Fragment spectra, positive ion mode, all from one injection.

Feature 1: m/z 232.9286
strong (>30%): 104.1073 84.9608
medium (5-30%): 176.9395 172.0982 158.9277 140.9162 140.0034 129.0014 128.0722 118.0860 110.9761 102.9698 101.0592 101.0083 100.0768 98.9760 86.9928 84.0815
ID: Likely inorganic or metal-containing ion. A better scan would help confirm this. Confidence 0.78. Eluted at 14 s.

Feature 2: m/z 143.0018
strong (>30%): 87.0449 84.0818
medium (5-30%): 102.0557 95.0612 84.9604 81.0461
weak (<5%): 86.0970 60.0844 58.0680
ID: No annotation. Eluted at 15 s.

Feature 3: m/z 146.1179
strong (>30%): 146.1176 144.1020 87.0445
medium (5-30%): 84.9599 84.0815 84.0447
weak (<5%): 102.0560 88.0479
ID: [M]+ of C7H16NO2; best candidate, uncertain: Acetylcholine, CC(=O)OCC[N+](C)(C)C. Confidence 0.56. Eluted at 15 s.
Fragment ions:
- 84.0447: C4H6NO+ (C3H10O lost)
- 84.0815: C5H10N+ (C2H6O2 lost)
- 87.0445: C4H7O2+ (C3H9N lost)
- 146.1176: C7H16NO2+ precursor
Structure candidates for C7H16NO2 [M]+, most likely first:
- Acetylcholine, CC(=O)OCC[N+](C)(C)C 0.56
- Deoxycarnitine, C[N+](C)(C)CCCC(=O)O 0.09
- none of these 0.35

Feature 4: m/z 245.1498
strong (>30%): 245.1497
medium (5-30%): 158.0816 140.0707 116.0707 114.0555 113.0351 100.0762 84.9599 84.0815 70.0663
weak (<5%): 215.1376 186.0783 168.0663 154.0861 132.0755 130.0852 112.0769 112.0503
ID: Likely formula C11H21N2O4 ([M]+, ion C11H21N2O4+). Confidence 0.89. Eluted at 16 s.
Fragment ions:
- 70.0663: C4H8N+ (C7H13NO4 lost)
- 84.0815: C5H10N+ (C6H11NO4 lost)
- 100.0762: C5H10NO+ (C6H11NO3 lost)
- 112.0769: C6H10NO+ (C5H11NO3 lost)
- 113.0351: C4H5N2O2+ (C7H16O2 lost)
- 114.0555: C5H8NO2+ (C6H13NO2 lost)
- 116.0707: C5H10NO2+ (C6H11NO2 lost)
- 140.0707: C7H10NO2+ (C4H11NO2 lost)
- 154.0861: C8H12NO2+ (C3H9NO2 lost)
- 158.0816: C7H12NO3+ (C4H9NO lost)
- 168.0663: C8H10NO3+ (C3H11NO lost)
- 245.1497: C11H21N2O4+ precursor
Structure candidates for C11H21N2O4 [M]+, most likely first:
- C[N+](C)(C)C(CO)C(=O)N1CCCC1C(=O)O (in silico) 0.18
- none of these 0.82

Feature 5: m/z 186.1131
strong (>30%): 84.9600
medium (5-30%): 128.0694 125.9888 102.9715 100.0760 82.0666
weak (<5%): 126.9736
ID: Best ion formula, uncertain: C9H16NO3+. A better scan would help confirm this. Some main peaks are unassigned, so the spectrum may be mixed. Eluted at 37 s.

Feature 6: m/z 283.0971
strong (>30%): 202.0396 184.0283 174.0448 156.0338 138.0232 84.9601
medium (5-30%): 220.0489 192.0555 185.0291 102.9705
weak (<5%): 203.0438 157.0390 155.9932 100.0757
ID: Reads as calcium adduct ion (CaC11H19N2O4+). Confidence 0.78. Eluted at 77 s.

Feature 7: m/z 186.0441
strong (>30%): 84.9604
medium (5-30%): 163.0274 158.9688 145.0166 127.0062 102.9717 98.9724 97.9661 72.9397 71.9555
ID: Reads as calcium adduct ion (CaC6H12NO3+). Confidence 0.84. Eluted at 147 s.

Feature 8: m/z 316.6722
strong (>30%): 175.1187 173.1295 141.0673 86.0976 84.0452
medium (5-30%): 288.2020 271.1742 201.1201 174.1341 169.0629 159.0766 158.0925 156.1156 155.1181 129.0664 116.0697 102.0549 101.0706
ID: Low-mass fragments fit 102.0549 C4H8NO2+, 101.0706 C4H9N2O+, 86.0976 C5H12N+, 84.0452 C4H6NO+. Eluted at 174 s.

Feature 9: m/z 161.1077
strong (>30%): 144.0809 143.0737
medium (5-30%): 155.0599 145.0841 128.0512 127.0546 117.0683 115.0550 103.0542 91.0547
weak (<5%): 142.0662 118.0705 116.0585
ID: Likely Tryptamine, NCCc1c[nH]c2ccccc12 (C10H12N2, [M+H]+). Confidence 0.83. Eluted at 179 s.
Fragment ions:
- 91.0547: C7H7+ (C3H6N2 lost)
- 103.0542: C8H7+ (C2H6N2 lost)
- 115.0550: C9H7+ (CH6N2 lost)
- 143.0737: C10H9N+•
- 144.0809: C10H10N+ (NH3 lost)
Structure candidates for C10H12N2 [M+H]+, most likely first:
- Tryptamine, NCCc1c[nH]c2ccccc12 0.83
- none of these 0.17

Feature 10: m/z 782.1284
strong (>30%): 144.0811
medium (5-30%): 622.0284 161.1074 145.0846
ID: Low-mass fragments fit 161.1074 C10H13N2+, 144.0811 C10H10N+. Eluted at 180 s.

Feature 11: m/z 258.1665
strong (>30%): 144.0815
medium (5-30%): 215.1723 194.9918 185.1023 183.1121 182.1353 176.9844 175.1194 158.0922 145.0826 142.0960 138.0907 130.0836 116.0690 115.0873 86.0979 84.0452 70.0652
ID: No confident match or formula. Eluted at 180 s.

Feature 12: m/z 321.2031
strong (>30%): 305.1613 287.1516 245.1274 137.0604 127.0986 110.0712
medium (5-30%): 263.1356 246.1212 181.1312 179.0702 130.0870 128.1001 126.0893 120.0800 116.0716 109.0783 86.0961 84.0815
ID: Low-mass fragments fit 130.0870 C6H12NO2+, 116.0716 C5H10NO2+, 110.0712 C5H8N3+, 86.0961 C5H12N+, 84.0815 C5H10N+. Eluted at 185 s.

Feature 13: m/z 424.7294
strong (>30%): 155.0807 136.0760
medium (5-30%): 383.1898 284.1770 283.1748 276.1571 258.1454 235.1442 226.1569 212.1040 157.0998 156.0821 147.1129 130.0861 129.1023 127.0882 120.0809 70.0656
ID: Low-mass fragments fit 147.1129 C6H15N2O2+, 120.0809 C8H10N+, 70.0656 C4H8N+. Eluted at 190 s.

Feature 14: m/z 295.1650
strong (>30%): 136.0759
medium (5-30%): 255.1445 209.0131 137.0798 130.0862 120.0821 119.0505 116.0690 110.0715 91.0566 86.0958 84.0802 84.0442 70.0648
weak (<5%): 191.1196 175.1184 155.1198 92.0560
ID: [M+H]+ of C15H22N2O4; probably H-Tyr-Ile-OH, CCC(C)C(NC(=O)C(N)Cc1ccc(O)cc1)C(=O)O or a near isomer. Confidence 0.89. Eluted at 191 s.
Fragment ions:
- 70.0648: C4H8N+
- 84.0442: C4H6NO+
- 84.0802: C5H10N+
- 86.0958: C5H12N+
- 120.0821: C8H10N+ (C7H13NO4 lost)
- 130.0862: C6H12NO2+ (C9H11NO2 lost)
- 136.0759: C8H10NO+ (C7H13NO3 lost)
Structure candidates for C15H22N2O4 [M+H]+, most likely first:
- H-Tyr-Ile-OH, CCC(C)C(NC(=O)C(N)Cc1ccc(O)cc1)C(=O)O 0.15
- H-Tyr-Leu-OH, CC(C)CC(NC(=O)C(N)Cc1ccc(O)cc1)C(=O)O 0.09
- none of these 0.76

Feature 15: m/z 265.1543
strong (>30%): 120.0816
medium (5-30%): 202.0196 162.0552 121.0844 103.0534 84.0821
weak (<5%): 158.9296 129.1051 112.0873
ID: Tentatively Phenylalanylvaline, CC(C)C(NC(=O)C(N)Cc1ccccc1)C(=O)O or a related isomer (C14H20N2O3, [M+H]+). A better scan would help confirm this. Confidence 0.52. Eluted at 193 s.
Fragment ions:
- 120.0816: C8H10N+ (C6H11NO3 lost)
- 162.0552: C9H8NO2+ (C5H13NO lost)
Structure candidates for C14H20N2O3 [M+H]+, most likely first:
- Phenylalanylvaline, CC(C)C(NC(=O)C(N)Cc1ccccc1)C(=O)O 0.20
- none of these 0.80

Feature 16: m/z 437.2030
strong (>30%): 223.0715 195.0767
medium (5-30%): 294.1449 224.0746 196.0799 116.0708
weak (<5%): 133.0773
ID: Best ion formula, uncertain: C20H29N4O7+. Confidence 0.58. Eluted at 199 s.
Fragment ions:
- 116.0708: C5H10NO2+
- 195.0767: C9H11N2O3+
- 223.0715: C10H11N2O4+
- 294.1449: C14H20N3O4+ (C6H9NO3 lost)

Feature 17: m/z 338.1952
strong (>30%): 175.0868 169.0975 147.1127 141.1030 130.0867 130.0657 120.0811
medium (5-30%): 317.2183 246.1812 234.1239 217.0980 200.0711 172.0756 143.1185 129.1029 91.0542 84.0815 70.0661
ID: Low-mass fragments fit 147.1127 C6H15N2O2+, 141.1030 C7H13N2O+, 130.0657 C9H8N+, 129.1029 C6H13N2O+, 120.0811 C8H10N+, 91.0542 C7H7+, 84.0815 C5H10N+, 70.0661 C4H8N+. Eluted at 200 s.

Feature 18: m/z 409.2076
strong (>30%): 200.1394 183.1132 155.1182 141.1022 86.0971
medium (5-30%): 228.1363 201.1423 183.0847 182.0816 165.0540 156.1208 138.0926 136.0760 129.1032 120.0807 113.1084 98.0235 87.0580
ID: Tentatively Asn-Leu-Tyr, CC(C)CC(NC(=O)C(N)CC(N)=O)C(=O)NC(Cc1ccc(O)cc1)C(=O)O or a related isomer (C19H28N4O6, [M+H]+). Confidence 0.52. Eluted at 201 s.
Fragment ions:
- 86.0971: C5H12N+
- 98.0235: C4H4NO2+
- 113.1084: C6H13N2+
- 120.0807: C8H10N+
- 129.1032: C6H13N2O+
- 136.0760: C8H10NO+
- 138.0926: C8H12NO+
- 141.1022: C7H13N2O+
- 155.1182: C8H15N2O+
- 182.0816: C9H12NO3+
- 183.1132: C9H15N2O2+
- 200.1394: C9H18N3O2+
Structure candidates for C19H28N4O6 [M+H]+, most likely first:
- Asn-Leu-Tyr, CC(C)CC(NC(=O)C(N)CC(N)=O)C(=O)NC(Cc1ccc(O)cc1)C(=O)O 0.42
- Asn-Ile-Tyr, CCC(C)C(NC(=O)C(N)CC(N)=O)C(=O)NC(Cc1ccc(O)cc1)C(=O)O 0.10
- none of these 0.48

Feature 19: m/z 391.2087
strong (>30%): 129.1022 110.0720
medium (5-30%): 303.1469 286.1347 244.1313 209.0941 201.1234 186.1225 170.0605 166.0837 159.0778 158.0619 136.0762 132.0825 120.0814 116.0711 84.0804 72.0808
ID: Low-mass fragments fit 120.0814 C8H10N+, 116.0711 C5H10NO2+, 84.0804 C5H10N+, 72.0808 C4H10N+. Eluted at 204 s.

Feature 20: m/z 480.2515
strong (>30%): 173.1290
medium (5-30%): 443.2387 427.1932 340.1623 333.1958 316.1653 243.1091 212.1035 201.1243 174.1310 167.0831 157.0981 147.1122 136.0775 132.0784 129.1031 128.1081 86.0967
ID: Low-mass fragments fit 147.1122 C6H15N2O2+, 129.1031 C6H13N2O+, 128.1081 C7H14NO+, 86.0967 C5H12N+. Eluted at 205 s.

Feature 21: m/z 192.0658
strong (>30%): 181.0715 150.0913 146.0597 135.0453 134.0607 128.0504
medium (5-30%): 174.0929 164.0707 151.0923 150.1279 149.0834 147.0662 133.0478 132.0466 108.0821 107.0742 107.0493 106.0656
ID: Likely formula C10H9NO3 ([M+H]+, ion C10H10NO3+). Confidence 0.79. Eluted at 211 s.
Fragment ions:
- 106.0656: C7H8N+ (C3H2O3 lost)
- 107.0493: C7H7O+ (C3H3NO2 lost)
- 107.0742: C7H9N+•
- 128.0504: C9H6N+ (CH2O2 + H2O lost)
- 134.0607: C8H8NO+ (C2H2O2 lost)
- 135.0453: C8H7O2+ (C2H3NO lost)
- 146.0597: C9H8NO+ (CH2O2 lost)
- 164.0707: C9H10NO2+ (CO lost)

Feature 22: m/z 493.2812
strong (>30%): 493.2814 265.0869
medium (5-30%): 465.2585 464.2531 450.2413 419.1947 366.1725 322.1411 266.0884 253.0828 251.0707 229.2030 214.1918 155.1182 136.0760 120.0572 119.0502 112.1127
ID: Tentatively O=C1C2c3cc(ccc3OC2c2ccc(O)cc2)C2CC(O)=NCCCN1CCCCNCCCN2 or a related isomer (C28H36N4O4, [M+H]+). Confidence 0.51. Eluted at 215 s.
Fragment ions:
- 112.1127: C7H14N+
- 119.0502: C8H7O+
- 120.0572: C8H8O+•
- 136.0760: C8H10NO+
- 155.1182: C8H15N2O+
- 214.1918: C11H24N3O+
- 229.2030: C11H25N4O+
- 251.0707: C16H11O3+
- 265.0869: C17H13O3+
- 366.1725: C22H24NO4+ (C6H13N3 lost)
- 450.2413: C26H32N3O4+ (C2H5N lost)
- 464.2531: C27H34N3O4+ (CH3N lost)
- 493.2814: C28H37N4O4+ precursor
Structure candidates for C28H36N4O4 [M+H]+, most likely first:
- O=C1C2c3cc(ccc3OC2c2ccc(O)cc2)C2CC(O)=NCCCN1CCCCNCCCN2 0.35
- O=C1CC2NCCCNCCCCN(CCCN1)C(=O)C=Cc1ccc(O)c(c1)Oc1ccc2cc1 0.12
- O=C1CC2NCCCNCCCCN(CCCN1)C(=O)C1c3c(cccc32)OC1c1ccc(O)cc1 0.11
- O=C1CC2NCCCCNCCCN(CCCN1)C(=O)C1c3cc2ccc3OC1c1ccc(O)cc1 0.06
- none of these 0.36

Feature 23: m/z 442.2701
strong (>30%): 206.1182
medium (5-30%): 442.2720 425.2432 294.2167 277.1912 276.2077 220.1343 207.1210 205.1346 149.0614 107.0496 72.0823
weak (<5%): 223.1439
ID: Likely formula C25H35N3O4 ([M+H]+, ion C25H36N3O4+). Confidence 0.88. Eluted at 217 s.
Fragment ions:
- 107.0496: C7H7O+
- 205.1346: C12H17N2O+
- 206.1182: C12H16NO2+
- 220.1343: C13H18NO2+
- 276.2077: C16H26N3O+ (C9H10O3 lost)
- 277.1912: C16H25N2O2+ (C9H11NO2 lost)
- 294.2167: C16H28N3O2+ (C9H8O2 lost)
- 425.2432: C25H33N2O4+ (NH3 lost)
- 442.2720: C25H36N3O4+ precursor
Structure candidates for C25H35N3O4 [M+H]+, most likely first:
- NCCCCN(CCCNC(=O)CCc1ccc(O)cc1)C(=O)CCc1ccc(O)cc1 (in silico) 0.11
- O=C(CCc1ccc(O)cc1)NCCCCNCCCNC(=O)CCc1ccc(O)cc1 (in silico) 0.05
- none of these 0.84

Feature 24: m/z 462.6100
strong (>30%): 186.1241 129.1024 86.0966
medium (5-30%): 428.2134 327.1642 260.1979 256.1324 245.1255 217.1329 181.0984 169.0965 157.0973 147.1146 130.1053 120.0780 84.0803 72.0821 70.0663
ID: Low-mass fragments fit 86.0966 C5H12N+, 84.0803 C5H10N+, 70.0663 C4H8N+. Eluted at 220 s.

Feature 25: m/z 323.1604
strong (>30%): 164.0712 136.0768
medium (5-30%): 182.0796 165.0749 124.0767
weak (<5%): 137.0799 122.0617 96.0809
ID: Best ion formula, uncertain: C16H23N2O5+. Confidence 0.51. Eluted at 225 s.
Fragment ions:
- 96.0809: C6H10N+
- 124.0767: C7H10NO+ (C9H13NO4 lost)
- 136.0768: C8H10NO+ (C8H13NO4 lost)
- 164.0712: C9H10NO2+ (C7H13NO3 lost)

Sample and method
Species: Acinonyx jubatus
Mass spectrometer: maXis
Treatment: diet change to new meat diet
Material: feces
Health: healthy
Time: Pre-transition
Method: C18 positive ESI maXis
Project: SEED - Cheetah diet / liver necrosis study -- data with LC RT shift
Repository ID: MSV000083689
